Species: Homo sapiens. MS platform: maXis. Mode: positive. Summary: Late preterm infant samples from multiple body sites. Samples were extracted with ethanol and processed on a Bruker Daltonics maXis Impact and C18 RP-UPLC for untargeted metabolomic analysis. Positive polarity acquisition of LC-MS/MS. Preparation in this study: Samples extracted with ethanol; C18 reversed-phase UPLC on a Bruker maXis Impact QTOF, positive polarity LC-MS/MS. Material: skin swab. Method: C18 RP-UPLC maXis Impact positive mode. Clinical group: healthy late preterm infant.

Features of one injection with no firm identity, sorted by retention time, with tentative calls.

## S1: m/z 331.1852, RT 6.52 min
Tall [> 40 %]: 149.058 [C7H10NaO2+] | Medium [10–40 %]: 105.032 150.060 | Short [≤ 10 %]: 197.013 215.015 331.184
Identity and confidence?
Tentatively 2-(2-heptoxyethoxy)ethyl benzoate, CCCCCCCOCCOCCOC(=O)c1ccccc1 (C18H28O4, [M+Na]+). Confidence 0.58.
Chance of each structure for C18H28O4 [M+Na]+: 2-(2-heptoxyethoxy)ethyl benzoate, CCCCCCCOCCOCCOC(=O)c1ccccc1: 58% | not listed: 42%

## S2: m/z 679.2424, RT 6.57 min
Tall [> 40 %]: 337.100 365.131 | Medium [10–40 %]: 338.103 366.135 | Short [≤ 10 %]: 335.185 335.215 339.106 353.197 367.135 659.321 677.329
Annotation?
Formula candidates: C29H43O18+ (90% of fragment height).

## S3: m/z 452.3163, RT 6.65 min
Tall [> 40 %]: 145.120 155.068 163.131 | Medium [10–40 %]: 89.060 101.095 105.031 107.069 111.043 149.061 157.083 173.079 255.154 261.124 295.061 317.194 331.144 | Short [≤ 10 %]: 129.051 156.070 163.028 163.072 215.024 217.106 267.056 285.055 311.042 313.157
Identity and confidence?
By mass alone: 163.131 C8H19O3+, 107.069 C4H11O3+, 89.060 C4H9O2+. Often a marker: 89.060 (polyethylene glycol unit); isomers are possible.

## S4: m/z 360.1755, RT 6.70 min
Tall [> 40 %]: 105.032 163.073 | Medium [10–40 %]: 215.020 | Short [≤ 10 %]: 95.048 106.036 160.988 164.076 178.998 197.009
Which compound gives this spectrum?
Formula candidates: C15H26N3O7+ (88% of fragment height).

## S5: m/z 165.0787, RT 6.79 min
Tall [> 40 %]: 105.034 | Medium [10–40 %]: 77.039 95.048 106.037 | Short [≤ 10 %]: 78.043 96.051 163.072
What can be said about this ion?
Formula candidates: C7H9N4O+ (71% of fragment height).

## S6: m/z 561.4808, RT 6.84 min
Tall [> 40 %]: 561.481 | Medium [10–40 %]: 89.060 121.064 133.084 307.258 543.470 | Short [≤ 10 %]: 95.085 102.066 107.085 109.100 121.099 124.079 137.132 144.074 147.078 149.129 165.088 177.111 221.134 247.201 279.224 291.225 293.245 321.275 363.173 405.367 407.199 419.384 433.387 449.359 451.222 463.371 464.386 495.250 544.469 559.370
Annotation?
Losses from the precursor: H2O to 543.470. By mass alone: 89.060 C4H9O2+. Often a marker: 89.060 (polyethylene glycol unit); isomers are possible.

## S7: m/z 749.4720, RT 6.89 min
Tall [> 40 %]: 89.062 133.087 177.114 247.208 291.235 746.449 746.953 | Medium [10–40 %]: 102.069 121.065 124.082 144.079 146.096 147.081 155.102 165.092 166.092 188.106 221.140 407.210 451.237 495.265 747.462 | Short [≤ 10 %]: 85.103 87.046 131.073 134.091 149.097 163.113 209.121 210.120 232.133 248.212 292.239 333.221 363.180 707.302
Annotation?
By mass alone: 89.062 C4H9O2+, 87.046 C4H7O2+, 85.103 C6H13+. Often a marker: 89.062 (polyethylene glycol unit); isomers are possible.

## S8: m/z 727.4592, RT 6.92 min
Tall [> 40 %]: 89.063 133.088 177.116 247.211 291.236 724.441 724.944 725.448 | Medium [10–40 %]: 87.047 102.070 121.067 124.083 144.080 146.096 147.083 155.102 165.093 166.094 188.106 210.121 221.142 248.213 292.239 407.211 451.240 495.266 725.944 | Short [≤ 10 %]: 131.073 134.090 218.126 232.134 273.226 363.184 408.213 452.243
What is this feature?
Tentative composition C37H68NaO12+. Another ion of the same compound would help confirm this.

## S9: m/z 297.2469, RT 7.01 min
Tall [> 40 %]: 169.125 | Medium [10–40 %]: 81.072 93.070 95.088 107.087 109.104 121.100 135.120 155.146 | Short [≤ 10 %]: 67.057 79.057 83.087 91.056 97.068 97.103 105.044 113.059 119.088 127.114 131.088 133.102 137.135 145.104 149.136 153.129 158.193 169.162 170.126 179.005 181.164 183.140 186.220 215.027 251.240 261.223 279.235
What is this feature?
By mass alone: 127.114 C8H15O+, 107.087 C8H11+.

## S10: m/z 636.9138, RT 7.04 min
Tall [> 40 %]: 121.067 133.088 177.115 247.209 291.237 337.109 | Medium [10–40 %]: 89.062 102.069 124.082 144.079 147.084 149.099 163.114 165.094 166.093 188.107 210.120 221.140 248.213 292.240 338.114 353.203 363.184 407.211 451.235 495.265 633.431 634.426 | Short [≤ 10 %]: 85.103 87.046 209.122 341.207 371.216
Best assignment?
By mass alone: 89.062 C4H9O2+, 85.103 C6H13+. Often a marker: 89.062 (polyethylene glycol unit); isomers are possible.

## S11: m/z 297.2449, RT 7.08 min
Tall [> 40 %]: 153.128 [C10H17O+] 183.139 [C11H19O2+] | Medium [10–40 %]: 79.056 [C6H7+] 81.072 [C6H9+] 83.049 [C5H7O+] 83.086 [C6H11+] 93.071 [C7H9+] 95.087 [C7H11+] 97.066 [C6H9O+] 107.086 [C8H11+] 109.103 [C8H13+] 121.102 [C9H13+] 135.118 [C10H15+] 149.133 [C11H17+] 169.126 169.159 [C11H21O+] 184.143 251.241 261.223 [C18H29O+ loss of 2 H2O] | Short [≤ 10 %]: 91.054 [C7H7+] 94.077 111.081 [C7H11O+] 113.060 [C6H9O2+] 117.072 [C9H9+] 122.105 127.076 [C7H11O2+] 131.088 [C10H11+] 135.081 [C9H11O+] 137.100 141.118 151.149 [C11H19+] 154.130 181.159 [C12H21O+] 215.023 233.228 [C17H29+ loss of CH2O2 + H2O] 279.233 [C18H31O2+ loss of H2O]
Best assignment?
The ion is C18H33O3+. A better scan would help confirm this. Confidence 0.94.

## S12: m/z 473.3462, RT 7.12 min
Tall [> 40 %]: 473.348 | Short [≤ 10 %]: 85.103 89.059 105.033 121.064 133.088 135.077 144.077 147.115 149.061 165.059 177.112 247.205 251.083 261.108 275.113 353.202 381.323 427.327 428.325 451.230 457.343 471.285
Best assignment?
Tentative composition C26H49O7+. A better scan would help confirm this.

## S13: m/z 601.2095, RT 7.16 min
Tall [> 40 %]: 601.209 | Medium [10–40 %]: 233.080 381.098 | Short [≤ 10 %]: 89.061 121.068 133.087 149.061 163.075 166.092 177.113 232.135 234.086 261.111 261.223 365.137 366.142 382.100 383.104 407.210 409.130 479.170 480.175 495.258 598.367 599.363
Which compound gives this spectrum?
By mass alone: 89.061 C4H9O2+. Formula candidates: C22H37N2O17+ (91% of fragment height).

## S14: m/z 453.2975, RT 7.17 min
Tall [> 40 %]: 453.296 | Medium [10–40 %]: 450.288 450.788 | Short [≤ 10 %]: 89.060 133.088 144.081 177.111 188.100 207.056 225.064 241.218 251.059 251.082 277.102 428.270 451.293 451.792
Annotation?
Tentative composition C27H42NaO4+. Another ion of the same compound would help confirm this.

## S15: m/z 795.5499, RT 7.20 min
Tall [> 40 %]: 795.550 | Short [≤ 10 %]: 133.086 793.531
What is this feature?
Tentative composition C39H80NaO14+. Another ion of the same compound would help confirm this.

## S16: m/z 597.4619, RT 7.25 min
Tall [> 40 %]: 89.061 [C4H9O2+] 133.086 [C6H13O3+] 595.386 | Medium [10–40 %]: 85.102 [C6H13+] 149.060 [C9H9O2+] 177.114 [C8H17O4+] 233.078 381.096 479.175 | Short [≤ 10 %]: 71.088 99.119 105.035 [C7H5O+] 111.119 113.133 117.094 127.149 [C9H19+] 134.090 144.077 163.074 [C10H11O2+] 166.090 175.094 221.135 [C17H17+] 315.293 362.235 371.228 [C16H35O9+] 384.246 415.258 [C18H39O10+] 421.125 452.225 480.178 495.249 553.441 571.342 579.316 594.381 595.862
Best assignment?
Tentative composition C31H65O10+. A better scan would help confirm this. Confidence 0.73.
Chance of each structure for C31H64O10 [M+H]+: CCCCCCCCCCCCCOCCOCCOCCOCCOCCOCCOCCOCCOCCO: 18% | CC(C)CCCCCCCCCCOCCOCCOCCOCCOCCOCCOCCOCCOCCO: 3% | not listed: 79%
